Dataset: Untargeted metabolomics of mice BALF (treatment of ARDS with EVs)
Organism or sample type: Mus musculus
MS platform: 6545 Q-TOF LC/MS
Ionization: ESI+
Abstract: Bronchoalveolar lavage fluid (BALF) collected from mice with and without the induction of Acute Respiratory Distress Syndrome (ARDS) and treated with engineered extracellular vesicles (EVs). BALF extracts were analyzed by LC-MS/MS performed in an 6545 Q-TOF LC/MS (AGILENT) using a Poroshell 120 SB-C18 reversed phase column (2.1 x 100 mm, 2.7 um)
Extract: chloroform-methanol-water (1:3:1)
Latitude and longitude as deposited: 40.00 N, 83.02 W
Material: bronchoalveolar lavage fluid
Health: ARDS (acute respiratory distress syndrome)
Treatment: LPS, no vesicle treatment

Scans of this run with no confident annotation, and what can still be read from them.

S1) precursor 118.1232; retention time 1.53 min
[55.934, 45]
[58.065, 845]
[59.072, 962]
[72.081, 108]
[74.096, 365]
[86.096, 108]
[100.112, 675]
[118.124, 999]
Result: [M+H]+ of C6H15NO, probably N,N-Diethylethanolamine, CCN(CC)CCO. Likely class: Organonitrogen compounds.
Fragment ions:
  58.065 C3H8N+
  72.081 C4H10N+
  74.096 C4H12N+
  86.096 C5H12N+
  100.112 C6H14N+
  118.124 precursor
Chance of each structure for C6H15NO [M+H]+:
  N,N-Diethylethanolamine, CCN(CC)CCO (85%)
  none of these (15%)

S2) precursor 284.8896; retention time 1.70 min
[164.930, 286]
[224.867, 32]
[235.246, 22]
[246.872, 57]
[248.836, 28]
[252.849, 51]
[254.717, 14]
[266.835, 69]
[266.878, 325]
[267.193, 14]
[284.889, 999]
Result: Reads as inorganic or metal-containing ion.

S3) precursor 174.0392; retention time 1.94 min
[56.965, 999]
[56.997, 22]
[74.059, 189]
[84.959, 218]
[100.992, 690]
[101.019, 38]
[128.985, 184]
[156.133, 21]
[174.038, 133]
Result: Composition C5H5N5NaO+; not identified further. Another ion of the same compound would help confirm this. Much of the strong signal is not assigned to this ion.

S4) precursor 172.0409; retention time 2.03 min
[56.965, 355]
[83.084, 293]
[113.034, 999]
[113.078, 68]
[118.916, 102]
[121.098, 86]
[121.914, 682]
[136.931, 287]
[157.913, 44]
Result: Best ion formula, uncertain: C5H11NNaO2S+. Another ion of the same compound would help confirm this. Much of the strong signal is not assigned to this ion.

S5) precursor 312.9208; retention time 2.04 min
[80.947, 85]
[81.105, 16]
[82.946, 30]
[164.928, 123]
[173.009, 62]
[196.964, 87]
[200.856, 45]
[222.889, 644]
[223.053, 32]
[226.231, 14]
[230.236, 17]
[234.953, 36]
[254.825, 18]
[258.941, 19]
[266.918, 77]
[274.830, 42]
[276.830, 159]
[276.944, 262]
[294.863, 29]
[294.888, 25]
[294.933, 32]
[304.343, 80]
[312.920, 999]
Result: Reads as inorganic or metal-containing ion. This scan alone may not settle the call.

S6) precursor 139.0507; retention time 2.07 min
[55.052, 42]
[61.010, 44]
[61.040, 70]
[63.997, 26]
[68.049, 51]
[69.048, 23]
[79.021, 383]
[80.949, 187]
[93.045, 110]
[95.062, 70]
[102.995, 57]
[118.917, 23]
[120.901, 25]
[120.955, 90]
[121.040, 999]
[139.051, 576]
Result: [M+H]+ of C6H6N2O2, probably Urocanic acid, O=C(O)C=Cc1cnc[nH]1.
Fragment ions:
  68.049 C4H6N+
  93.045 C5H5N2+
  95.062 C5H7N2+
  121.040 C6H5N2O+
  139.051 precursor
Chance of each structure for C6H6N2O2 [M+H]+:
  Urocanic acid, O=C(O)C=Cc1cnc[nH]1 (81%)
  none of these (19%)

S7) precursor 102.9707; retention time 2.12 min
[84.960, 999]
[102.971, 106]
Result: Reads as inorganic or metal-containing ion.

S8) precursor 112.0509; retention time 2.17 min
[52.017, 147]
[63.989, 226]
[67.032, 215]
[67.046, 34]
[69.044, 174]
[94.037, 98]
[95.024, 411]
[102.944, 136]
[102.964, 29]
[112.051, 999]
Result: Best ion formula, uncertain: C4H6N3O+. This spectrum alone may not be enough to confirm it.

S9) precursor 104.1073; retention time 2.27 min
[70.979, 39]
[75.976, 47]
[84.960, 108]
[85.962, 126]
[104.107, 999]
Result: Best ion formula, uncertain: C5H14NO+.

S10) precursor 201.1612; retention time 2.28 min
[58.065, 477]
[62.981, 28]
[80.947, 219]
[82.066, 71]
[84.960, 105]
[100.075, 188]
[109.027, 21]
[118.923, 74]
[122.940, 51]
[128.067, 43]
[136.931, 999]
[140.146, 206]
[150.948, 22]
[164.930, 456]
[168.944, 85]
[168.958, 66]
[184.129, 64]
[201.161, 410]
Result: Likely formula C10H20N2O2 ([M+H]+, ion C10H21N2O2+). Much of the strong signal is not assigned to this ion.

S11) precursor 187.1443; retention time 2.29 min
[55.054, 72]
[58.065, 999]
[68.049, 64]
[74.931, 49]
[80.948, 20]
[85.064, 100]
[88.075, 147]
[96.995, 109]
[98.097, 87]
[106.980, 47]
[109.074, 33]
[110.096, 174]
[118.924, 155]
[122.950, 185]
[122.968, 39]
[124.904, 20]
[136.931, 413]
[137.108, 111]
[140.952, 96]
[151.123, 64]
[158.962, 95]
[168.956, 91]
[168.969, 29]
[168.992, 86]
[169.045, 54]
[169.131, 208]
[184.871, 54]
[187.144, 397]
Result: Likely formula C9H18N2O2 ([M+H]+, ion C9H19N2O2+).
Fragment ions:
  55.054 C4H7+
  58.065 C3H8N+
  68.049 C4H6N+
  85.064 C5H9O+
  98.097 C6H12N+
  110.096 C7H12N+
  137.108 C8H13N2+
  151.123 C9H15N2+
  187.144 precursor

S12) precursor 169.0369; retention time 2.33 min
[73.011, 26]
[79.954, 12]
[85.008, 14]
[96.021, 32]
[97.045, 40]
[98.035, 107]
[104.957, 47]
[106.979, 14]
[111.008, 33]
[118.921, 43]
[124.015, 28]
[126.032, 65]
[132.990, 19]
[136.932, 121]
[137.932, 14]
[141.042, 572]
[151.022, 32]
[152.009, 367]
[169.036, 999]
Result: Tentatively Uric acid, O=c1[nH]c(=O)c2[nH]c(O)nc2[nH]1 (C5H4N4O3, [M+H]+). This scan alone may not settle the call.
Fragment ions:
  98.035 C3H4N3O+
  124.015 C4H2N3O2+
  141.042 C4H5N4O2+
  169.036 precursor
Chance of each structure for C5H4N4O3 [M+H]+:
  Uric acid, O=c1[nH]c(=O)c2[nH]c(O)nc2[nH]1 (56%)
  none of these (44%)

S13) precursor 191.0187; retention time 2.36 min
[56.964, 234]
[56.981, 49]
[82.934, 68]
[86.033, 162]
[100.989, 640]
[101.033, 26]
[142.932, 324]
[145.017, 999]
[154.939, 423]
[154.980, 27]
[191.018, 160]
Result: Likely formula C6H6O7 ([M+H]+, ion C6H7O7+). Much of the strong signal is not assigned to this ion.

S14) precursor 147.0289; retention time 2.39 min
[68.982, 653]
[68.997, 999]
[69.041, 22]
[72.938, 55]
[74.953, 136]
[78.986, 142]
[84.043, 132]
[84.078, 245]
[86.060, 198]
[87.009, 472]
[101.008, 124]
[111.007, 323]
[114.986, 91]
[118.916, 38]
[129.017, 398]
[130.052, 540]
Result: Composition C5H7O5+; not identified further. This scan alone may not settle the call.

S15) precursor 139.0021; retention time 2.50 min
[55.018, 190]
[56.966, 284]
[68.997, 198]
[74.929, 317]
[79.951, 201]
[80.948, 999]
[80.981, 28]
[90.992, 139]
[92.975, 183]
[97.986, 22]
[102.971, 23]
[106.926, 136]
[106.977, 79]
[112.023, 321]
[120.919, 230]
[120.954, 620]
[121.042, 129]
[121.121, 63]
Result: Best ion formula, uncertain: C6H3O4+. This scan alone may not settle the call. Much of the strong signal is not assigned to this ion.
